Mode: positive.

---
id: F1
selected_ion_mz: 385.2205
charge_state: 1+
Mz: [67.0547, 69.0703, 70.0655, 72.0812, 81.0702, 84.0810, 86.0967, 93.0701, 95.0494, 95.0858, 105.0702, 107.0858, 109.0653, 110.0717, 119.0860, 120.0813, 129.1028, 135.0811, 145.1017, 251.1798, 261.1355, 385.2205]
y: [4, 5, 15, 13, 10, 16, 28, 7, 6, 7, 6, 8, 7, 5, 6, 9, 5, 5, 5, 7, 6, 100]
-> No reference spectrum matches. Candidate ion formulas, none certain: C16H29N6O5+ (95% of fragment height). The first would be C16H28N6O5 as [M+H]+. If C16H29N6O5+: main product ions: 261.1355 C13H17N4O2+, 145.1017 C11H13+, 135.0811 C9H11O+, 129.1028 C6H13N2O+, 120.0813 C8H10N+, 119.0860 C9H11+, 110.0717 C5H8N3+, 109.0653 C7H9O+, 107.0858 C8H11+, 105.0702 C8H9+, 95.0858 C7H11+, 95.0494 C6H7O+, 93.0701 C7H9+, 86.0967 C5H12N+, 84.0810 C5H10N+, 81.0702 C6H9+, 72.0812 C4H10N+, 70.0655 C4H8N+, 69.0703 C5H9+, 67.0547 C5H7+. RT = 169 s

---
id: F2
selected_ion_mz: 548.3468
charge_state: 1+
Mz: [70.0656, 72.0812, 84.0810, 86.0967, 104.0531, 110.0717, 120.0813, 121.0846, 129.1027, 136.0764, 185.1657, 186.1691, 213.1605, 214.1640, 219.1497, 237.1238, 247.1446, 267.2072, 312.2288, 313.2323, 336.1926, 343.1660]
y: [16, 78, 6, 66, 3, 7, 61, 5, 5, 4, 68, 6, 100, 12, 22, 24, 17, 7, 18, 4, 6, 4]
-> Ion C28H46N5O6+, likely [M+H]+ of C28H45N5O6; structure open. RT = 166 s.
Peak assignments: 70.0656: C4H8N+; 72.0812: C4H10N+; 84.0810: C5H10N+; 86.0967: C5H12N+; 110.0717: C5H8N3+; 120.0813: C8H10N+; 129.1027: C6H13N2O+; 185.1657: C10H21N2O+; 213.1605: C11H21N2O2+; 219.1497: C13H19N2O+; 237.1238: C12H17N2O3+; 247.1446: C14H19N2O2+; 267.2072: C15H27N2O2+; 312.2288: C16H30N3O3+; 336.1926: C17H26N3O4+

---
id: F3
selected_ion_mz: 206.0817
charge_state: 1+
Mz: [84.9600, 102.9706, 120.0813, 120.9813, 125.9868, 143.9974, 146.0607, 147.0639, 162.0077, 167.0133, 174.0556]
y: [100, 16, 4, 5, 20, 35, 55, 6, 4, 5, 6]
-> Reads as calcium adduct ion (CaC5H16N3O3+). RT = 163 s

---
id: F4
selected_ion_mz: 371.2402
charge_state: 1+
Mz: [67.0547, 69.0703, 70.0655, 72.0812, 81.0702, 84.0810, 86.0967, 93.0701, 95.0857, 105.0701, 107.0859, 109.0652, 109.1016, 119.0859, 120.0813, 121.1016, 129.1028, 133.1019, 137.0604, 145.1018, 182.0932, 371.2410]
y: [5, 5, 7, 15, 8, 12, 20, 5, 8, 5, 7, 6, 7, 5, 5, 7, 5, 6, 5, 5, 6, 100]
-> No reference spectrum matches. Candidate ion formulas, none certain: C16H31N6O4+ (100% of fragment height). Low-mass fragments fit 145.1018 C11H13+, 137.0604 C8H9O2+, 133.1019 C10H13+, 129.1028 C6H13N2O+, 121.1016 C9H13+, 120.0813 C8H10N+, 119.0859 C9H11+, 109.1016 C8H13+, 109.0652 C7H9O+, 107.0859 C8H11+, 105.0701 C8H9+, 95.0857 C7H11+, 93.0701 C7H9+, 86.0967 C5H12N+, 84.0810 C5H10N+, 81.0702 C6H9+, 72.0812 C4H10N+, 70.0655 C4H8N+, 69.0703 C5H9+, 67.0547 C5H7+. Often a marker: 120.0813 (phenylalanine immonium), 86.0967 (leucine or isoleucine immonium), 84.0810 (lysine or pipecolate immonium); isomers are possible. RT = 175 s

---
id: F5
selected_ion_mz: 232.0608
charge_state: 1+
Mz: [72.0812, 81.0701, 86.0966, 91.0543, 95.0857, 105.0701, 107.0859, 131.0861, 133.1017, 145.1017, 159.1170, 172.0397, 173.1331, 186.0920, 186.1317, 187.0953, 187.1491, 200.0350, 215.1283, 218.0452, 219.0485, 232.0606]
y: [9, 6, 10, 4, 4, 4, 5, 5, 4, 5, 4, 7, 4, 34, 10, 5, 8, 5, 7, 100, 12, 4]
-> Best ion formula, uncertain: C12H10NO4+. RT = 182 s.
Peak assignments: 91.0543: C7H7+; 172.0397: C10H6NO2+; 200.0350: C11H6NO3+; 218.0452: C11H8NO4+; 232.0606: C12H10NO4+ (precursor)

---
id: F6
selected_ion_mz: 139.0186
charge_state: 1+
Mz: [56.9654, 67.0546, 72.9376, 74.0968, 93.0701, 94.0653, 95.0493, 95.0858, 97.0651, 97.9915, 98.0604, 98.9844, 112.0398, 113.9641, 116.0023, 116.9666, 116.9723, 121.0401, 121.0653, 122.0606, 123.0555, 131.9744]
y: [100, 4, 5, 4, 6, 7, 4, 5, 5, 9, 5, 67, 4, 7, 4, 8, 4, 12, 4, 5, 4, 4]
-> Likely inorganic or metal-containing ion. A better scan would help confirm this. RT = 166 s

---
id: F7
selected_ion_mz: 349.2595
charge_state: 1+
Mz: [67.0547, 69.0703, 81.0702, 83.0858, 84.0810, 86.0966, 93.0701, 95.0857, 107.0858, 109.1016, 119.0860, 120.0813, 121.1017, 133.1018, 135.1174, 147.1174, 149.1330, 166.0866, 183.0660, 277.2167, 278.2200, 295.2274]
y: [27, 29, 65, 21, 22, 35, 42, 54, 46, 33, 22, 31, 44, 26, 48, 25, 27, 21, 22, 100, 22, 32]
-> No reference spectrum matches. No confident formula. Neutral losses: 3 H2O to 295.2274. Low-mass fragments fit 149.1330 C11H17+, 147.1174 C11H15+, 135.1174 C10H15+, 133.1018 C10H13+, 121.1017 C9H13+, 120.0813 C8H10N+, 119.0860 C9H11+, 109.1016 C8H13+, 107.0858 C8H11+, 95.0857 C7H11+, 93.0701 C7H9+, 86.0966 C5H12N+, 84.0810 C5H10N+, 83.0858 C6H11+, 81.0702 C6H9+, 69.0703 C5H9+, 67.0547 C5H7+. Often a marker: 120.0813 (phenylalanine immonium), 86.0966 (leucine or isoleucine immonium), 84.0810 (lysine or pipecolate immonium); isomers are possible. RT = 176 s

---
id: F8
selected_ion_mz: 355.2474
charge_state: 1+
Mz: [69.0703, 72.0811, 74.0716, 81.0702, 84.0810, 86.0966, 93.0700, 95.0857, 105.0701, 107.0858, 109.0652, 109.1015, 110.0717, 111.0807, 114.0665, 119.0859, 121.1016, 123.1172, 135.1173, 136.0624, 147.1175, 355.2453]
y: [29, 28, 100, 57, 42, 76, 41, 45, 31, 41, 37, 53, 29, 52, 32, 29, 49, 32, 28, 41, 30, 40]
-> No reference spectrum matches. No confident formula. Low-mass fragments fit 147.1175 C11H15+, 136.0624 C5H6N5+, 135.1173 C10H15+, 123.1172 C9H15+, 121.1016 C9H13+, 119.0859 C9H11+, 114.0665 C4H8N3O+, 111.0807 C7H11O+, 110.0717 C5H8N3+, 109.1015 C8H13+, 109.0652 C7H9O+, 107.0858 C8H11+, 105.0701 C8H9+, 95.0857 C7H11+, 93.0700 C7H9+, 86.0966 C5H12N+, 84.0810 C5H10N+, 81.0702 C6H9+, 74.0716 C2H8N3+, 72.0811 C4H10N+, 69.0703 C5H9+. Often a marker: 136.0624 (protonated adenine), 110.0717 (histidine immonium), 86.0966 (leucine or isoleucine immonium); isomers are possible. RT = 177 s

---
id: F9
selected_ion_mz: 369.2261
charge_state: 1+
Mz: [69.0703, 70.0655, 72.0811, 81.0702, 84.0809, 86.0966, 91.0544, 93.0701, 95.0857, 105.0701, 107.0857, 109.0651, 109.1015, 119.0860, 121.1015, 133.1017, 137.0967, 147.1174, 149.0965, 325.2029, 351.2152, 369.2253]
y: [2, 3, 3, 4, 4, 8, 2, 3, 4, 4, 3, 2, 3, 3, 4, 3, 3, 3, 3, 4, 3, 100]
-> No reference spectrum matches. Candidate ion formulas, none certain: C19H30N4NaO2+ (100% of fragment height). Neutral losses: H2O to 351.2152. Low-mass fragments fit 149.0965 C10H13O+, 147.1174 C11H15+, 137.0967 C9H13O+, 133.1017 C10H13+, 121.1015 C9H13+, 119.0860 C9H11+, 109.1015 C8H13+, 109.0651 C7H9O+, 107.0857 C8H11+, 105.0701 C8H9+, 95.0857 C7H11+, 93.0701 C7H9+, 91.0544 C7H7+, 86.0966 C5H12N+, 84.0809 C5H10N+, 81.0702 C6H9+, 72.0811 C4H10N+, 70.0655 C4H8N+, 69.0703 C5H9+. Often a marker: 91.0544 (benzyl or tropylium), 86.0966 (leucine or isoleucine immonium), 84.0809 (lysine or pipecolate immonium); isomers are possible. RT = 180 s

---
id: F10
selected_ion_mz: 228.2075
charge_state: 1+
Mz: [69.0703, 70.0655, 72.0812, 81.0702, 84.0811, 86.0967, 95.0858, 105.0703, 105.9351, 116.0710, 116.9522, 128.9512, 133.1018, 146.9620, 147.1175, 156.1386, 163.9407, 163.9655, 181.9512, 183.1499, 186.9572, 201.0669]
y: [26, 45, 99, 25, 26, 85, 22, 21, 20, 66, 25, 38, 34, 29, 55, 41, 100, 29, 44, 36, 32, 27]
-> Best ion formula, uncertain: C12H26N3O+. The call may need more than this one scan. RT = 172 s

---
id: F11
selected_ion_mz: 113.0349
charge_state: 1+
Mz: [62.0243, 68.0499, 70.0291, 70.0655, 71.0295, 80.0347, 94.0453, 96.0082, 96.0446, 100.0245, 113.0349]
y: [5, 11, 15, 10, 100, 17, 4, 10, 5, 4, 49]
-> Ion C4H5N2O2+, likely [M+H]+ of C4H4N2O2; structure open. Some main peaks are unassigned, so the spectrum may be mixed. RT = 175 s

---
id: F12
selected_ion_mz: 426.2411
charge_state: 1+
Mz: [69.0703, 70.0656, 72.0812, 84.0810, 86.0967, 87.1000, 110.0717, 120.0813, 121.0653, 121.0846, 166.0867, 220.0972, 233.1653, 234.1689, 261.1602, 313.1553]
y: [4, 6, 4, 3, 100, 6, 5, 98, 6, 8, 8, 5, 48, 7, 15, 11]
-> Tentatively Leu-Phe-Phe, CC(C)CC(N)C(=O)NC(Cc1ccccc1)C(=O)NC(Cc1ccccc1)C(=O)O or a related isomer (C24H31N3O4, [M+H]+). Likely class: Polypeptides. RT = 176 s.
Peak assignments: 70.0656: C4H8N+; 86.0967: C5H12N+; 110.0717: C5H8N3+; 120.0813: C8H10N+; 121.0653: C8H9O+; 166.0867: C9H12NO2+; 220.0972: C12H14NO3+; 233.1653: C14H21N2O+; 261.1602: C15H21N2O2+; 313.1553: C18H21N2O3+
Possible structures for C24H31N3O4 [M+H]+ (probability): Phe-Leu-Phe, CC(C)CC(NC(=O)C(N)Cc1ccccc1)C(=O)NC(Cc1ccccc1)C(=O)O 0.25; Leu-Phe-Phe, CC(C)CC(N)C(=O)NC(Cc1ccccc1)C(=O)NC(Cc1ccccc1)C(=O)O 0.14; Phe-Phe-Leu, CC(C)CC(NC(=O)C(Cc1ccccc1)NC(=O)C(N)Cc1ccccc1)C(=O)O 0.04; Phe-Ile-Phe, CCC(C)C(NC(=O)C(N)Cc1ccccc1)C(=O)NC(Cc1ccccc1)C(=O)O 0.03; none of these 0.54

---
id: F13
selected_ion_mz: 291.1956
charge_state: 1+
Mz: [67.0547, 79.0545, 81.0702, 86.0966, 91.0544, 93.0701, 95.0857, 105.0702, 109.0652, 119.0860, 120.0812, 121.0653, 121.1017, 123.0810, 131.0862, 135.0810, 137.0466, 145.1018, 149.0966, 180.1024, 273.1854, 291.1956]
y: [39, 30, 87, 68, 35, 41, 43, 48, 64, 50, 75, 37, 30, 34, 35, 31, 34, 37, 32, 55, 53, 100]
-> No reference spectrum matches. No confident formula. Neutral losses: H2O to 273.1854. Low-mass fragments fit 149.0966 C10H13O+, 145.1018 C11H13+, 135.0810 C9H11O+, 131.0862 C10H11+, 123.0810 C8H11O+, 121.1017 C9H13+, 121.0653 C8H9O+, 119.0860 C9H11+, 109.0652 C7H9O+, 105.0702 C8H9+, 95.0857 C7H11+, 93.0701 C7H9+, 91.0544 C7H7+, 86.0966 C5H12N+, 81.0702 C6H9+, 79.0545 C6H7+, 67.0547 C5H7+. Often a marker: 91.0544 (benzyl or tropylium), 86.0966 (leucine or isoleucine immonium); isomers are possible. RT = 176 s

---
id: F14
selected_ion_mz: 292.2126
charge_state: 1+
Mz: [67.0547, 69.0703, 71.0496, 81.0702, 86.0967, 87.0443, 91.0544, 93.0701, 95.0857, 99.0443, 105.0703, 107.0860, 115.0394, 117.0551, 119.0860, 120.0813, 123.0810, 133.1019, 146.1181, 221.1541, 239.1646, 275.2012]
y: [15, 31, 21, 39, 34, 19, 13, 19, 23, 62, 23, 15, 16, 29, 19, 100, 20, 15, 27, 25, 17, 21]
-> Best ion formula, uncertain: C14H30NO5+. A better scan would help confirm this. RT = 170 s.
Peak assignments: 67.0547: C5H7+; 69.0703: C5H9+; 71.0496: C4H7O+; 81.0702: C6H9+; 87.0443: C4H7O2+; 91.0544: C7H7+; 93.0701: C7H9+; 95.0857: C7H11+; 99.0443: C5H7O2+; 105.0703: C8H9+; 107.0860: C8H11+; 115.0394: C5H7O3+; 117.0551: C5H9O3+; 119.0860: C9H11+; 123.0810: C8H11O+; 133.1019: C10H13+; 221.1541: C14H21O2+; 239.1646: C14H23O3+

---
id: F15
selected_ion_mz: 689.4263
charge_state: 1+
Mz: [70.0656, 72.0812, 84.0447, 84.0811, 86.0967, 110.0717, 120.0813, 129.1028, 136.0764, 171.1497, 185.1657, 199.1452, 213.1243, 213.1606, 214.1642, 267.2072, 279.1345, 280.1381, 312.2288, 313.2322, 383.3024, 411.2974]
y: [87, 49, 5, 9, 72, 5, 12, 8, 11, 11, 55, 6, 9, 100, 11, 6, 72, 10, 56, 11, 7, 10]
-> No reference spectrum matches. No confident formula. Low-mass fragments fit 171.1497 C9H19N2O+, 136.0764 C8H10NO+, 129.1028 C6H13N2O+, 120.0813 C8H10N+, 110.0717 C5H8N3+, 86.0967 C5H12N+, 84.0811 C5H10N+, 84.0447 C4H6NO+, 72.0812 C4H10N+, 70.0656 C4H8N+. Often a marker: 86.0967 (leucine or isoleucine immonium), 70.0656 (proline immonium); isomers are possible. RT = 164 s

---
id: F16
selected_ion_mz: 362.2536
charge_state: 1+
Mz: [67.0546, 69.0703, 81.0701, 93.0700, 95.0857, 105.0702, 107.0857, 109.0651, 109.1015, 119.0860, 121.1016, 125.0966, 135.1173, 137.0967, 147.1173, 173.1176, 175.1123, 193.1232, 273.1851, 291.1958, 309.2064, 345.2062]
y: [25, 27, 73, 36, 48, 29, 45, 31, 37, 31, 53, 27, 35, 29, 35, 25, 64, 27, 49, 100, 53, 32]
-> Tentatively delta14-9-PhytoF, CCC(O)C=CC(O)C1CC(O)C(CCCCCCCC(=O)O)O1 or a related isomer (C18H32O6, [M+NH4]+). RT = 183 s.
Peak assignments: 67.0546: C5H7+; 69.0703: C5H9+; 81.0701: C6H9+; 93.0700: C7H9+; 95.0857: C7H11+; 105.0702: C8H9+; 107.0857: C8H11+; 109.0651: C7H9O+; 109.1015: C8H13+; 119.0860: C9H11+; 121.1016: C9H13+; 125.0966: C8H13O+; 135.1173: C10H15+; 137.0967: C9H13O+; 147.1173: C11H15+; 173.1176: C9H17O3+; 175.1123: C12H15O+; 193.1232: C12H17O2+; 273.1851: C18H25O2+; 291.1958: C18H27O3+; 309.2064: C18H29O4+
Possible structures for C18H32O6 [M+NH4]+ (probability): delta14-10-PhytoF, CCC(O)C=CC1OC(C(O)CCCCCCCC(=O)O)CC1O 0.13; delta14-9-PhytoF, CCC(O)C=CC(O)C1CC(O)C(CCCCCCCC(=O)O)O1 0.09; delta10-13-PhytoF, CCC1OC(C(O)C=CC(O)CCCCCCCC(=O)O)CC1O 0.04; FA 18:2+4O, CCC(O)C1CC(O)C(C=CC(O)CCCCCCCC(=O)O)O1 0.04; none of these 0.70

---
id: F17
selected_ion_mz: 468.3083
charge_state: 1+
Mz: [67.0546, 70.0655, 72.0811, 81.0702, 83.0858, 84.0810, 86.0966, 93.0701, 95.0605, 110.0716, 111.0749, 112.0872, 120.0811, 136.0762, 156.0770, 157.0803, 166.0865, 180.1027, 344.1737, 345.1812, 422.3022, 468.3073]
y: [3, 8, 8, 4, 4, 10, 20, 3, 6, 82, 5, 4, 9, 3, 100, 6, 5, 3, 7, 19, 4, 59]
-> Best ion formula, uncertain: C24H42N3O6+. A better scan would help confirm this. RT = 182 s.
Peak assignments: 70.0655: C4H8N+; 72.0811: C4H10N+; 83.0858: C6H11+; 84.0810: C5H10N+; 86.0966: C5H12N+; 95.0605: C5H7N2+; 110.0716: C5H8N3+; 120.0811: C8H10N+; 156.0770: C6H10N3O2+; 166.0865: C9H12NO2+; 468.3073: C24H42N3O6+ (precursor)

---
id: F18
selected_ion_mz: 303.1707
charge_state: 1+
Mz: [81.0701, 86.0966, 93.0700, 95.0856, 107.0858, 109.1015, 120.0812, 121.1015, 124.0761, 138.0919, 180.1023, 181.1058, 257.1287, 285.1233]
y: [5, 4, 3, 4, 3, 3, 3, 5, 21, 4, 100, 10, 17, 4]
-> Best ion formula, uncertain: C17H23N2O3+. RT = 178 s.
Peak assignments: 81.0701: C6H9+; 86.0966: C5H12N+; 121.1015: C9H13+; 124.0761: C7H10NO+; 180.1023: C10H14NO2+; 257.1287: C15H17N2O2+

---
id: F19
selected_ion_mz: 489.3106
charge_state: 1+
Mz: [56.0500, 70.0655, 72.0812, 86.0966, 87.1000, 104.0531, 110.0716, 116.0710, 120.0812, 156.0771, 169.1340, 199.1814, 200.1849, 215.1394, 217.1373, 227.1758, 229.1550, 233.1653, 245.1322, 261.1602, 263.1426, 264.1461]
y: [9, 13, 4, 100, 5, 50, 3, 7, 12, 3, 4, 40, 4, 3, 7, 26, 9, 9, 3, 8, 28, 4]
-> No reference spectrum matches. Candidate ion formulas, none certain: C23H45N4O5S+ (91% of fragment height). Low-mass fragments fit 120.0812 C8H10N+, 116.0710 C5H10NO2+, 86.0966 C5H12N+, 70.0655 C4H8N+, 56.0500 C3H6N+. Often a marker: 86.0966 (leucine or isoleucine immonium); isomers are possible. RT = 175 s

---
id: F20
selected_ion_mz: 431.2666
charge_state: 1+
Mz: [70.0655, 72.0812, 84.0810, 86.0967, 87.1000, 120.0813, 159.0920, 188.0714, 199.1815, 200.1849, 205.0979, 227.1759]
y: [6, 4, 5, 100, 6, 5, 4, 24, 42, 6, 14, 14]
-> Ion C23H35N4O4+, likely [M+H]+ of C23H34N4O4; structure open. Likely class: Polypeptides. RT = 167 s.
Peak assignments: 70.0655: C4H8N+; 72.0812: C4H10N+; 84.0810: C5H10N+; 86.0967: C5H12N+; 120.0813: C8H10N+; 159.0920: C10H11N2+; 188.0714: C11H10NO2+; 199.1815: C11H23N2O+; 205.0979: C11H13N2O2+; 227.1759: C12H23N2O2+
Possible structures for C23H34N4O4 [M+H]+ (probability): CC(C)CC(N)C(=O)NC(CC(C)C)C(=O)NC(Cc1c[nH]c2ccccc12)C(=O)O 0.17; CCC(C)C(N)C(=O)NC(CC(C)C)C(=O)NC(Cc1c[nH]c2ccccc12)C(=O)O 0.12; CCC(C)C(NC(=O)C(N)CC(C)C)C(=O)NC(Cc1c[nH]c2ccccc12)C(=O)O 0.10; CCC(C)C(N)C(=O)NC(C(=O)NC(Cc1c[nH]c2ccccc12)C(=O)O)C(C)CC 0.08; none of these 0.53

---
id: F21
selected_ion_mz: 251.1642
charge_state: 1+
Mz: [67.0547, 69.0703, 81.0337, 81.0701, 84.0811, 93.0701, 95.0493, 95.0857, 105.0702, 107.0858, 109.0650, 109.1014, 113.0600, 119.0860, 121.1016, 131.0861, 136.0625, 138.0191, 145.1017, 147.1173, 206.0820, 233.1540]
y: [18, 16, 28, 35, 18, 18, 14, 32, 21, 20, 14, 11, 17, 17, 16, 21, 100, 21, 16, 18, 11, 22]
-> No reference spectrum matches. No confident formula. Neutral losses: H2O to 233.1540. Low-mass fragments fit 147.1173 C11H15+, 145.1017 C11H13+, 131.0861 C10H11+, 121.1016 C9H13+, 119.0860 C9H11+, 113.0600 C6H9O2+, 109.1014 C8H13+, 109.0650 C7H9O+, 107.0858 C8H11+, 105.0702 C8H9+, 95.0857 C7H11+, 95.0493 C6H7O+, 93.0701 C7H9+, 84.0811 C5H10N+, 81.0701 C6H9+, 81.0337 C5H5O+, 69.0703 C5H9+, 67.0547 C5H7+. Often a marker: 84.0811 (lysine or pipecolate immonium); isomers are possible. RT = 178 s

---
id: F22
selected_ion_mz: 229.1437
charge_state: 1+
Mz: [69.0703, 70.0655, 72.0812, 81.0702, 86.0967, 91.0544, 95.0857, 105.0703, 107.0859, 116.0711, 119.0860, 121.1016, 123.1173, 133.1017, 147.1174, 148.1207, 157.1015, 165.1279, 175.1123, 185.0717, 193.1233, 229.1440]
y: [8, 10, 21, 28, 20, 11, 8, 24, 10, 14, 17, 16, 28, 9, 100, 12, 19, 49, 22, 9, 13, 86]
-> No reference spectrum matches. No confident formula. Neutral losses: 2 H2O to 193.1233, 3 H2O to 175.1123, CH2O2 + H2O to 165.1279. Low-mass fragments fit 165.1279 C11H17O+, 123.1173 C9H15+, 121.1016 C9H13+, 107.0859 C8H11+, 95.0857 C7H11+, 86.0967 C5H12N+, 81.0702 C6H9+, 72.0812 C4H10N+, 70.0655 C4H8N+, 69.0703 C5H9+. Often a marker: 86.0967 (leucine or isoleucine immonium); isomers are possible. RT = 169 s

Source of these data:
Organism: Mus musculus
MS platform: Q-Exactive
Material: feces
Dataset: assorted dataset
Tags: hypoxia atherosclerosis sleep apnea
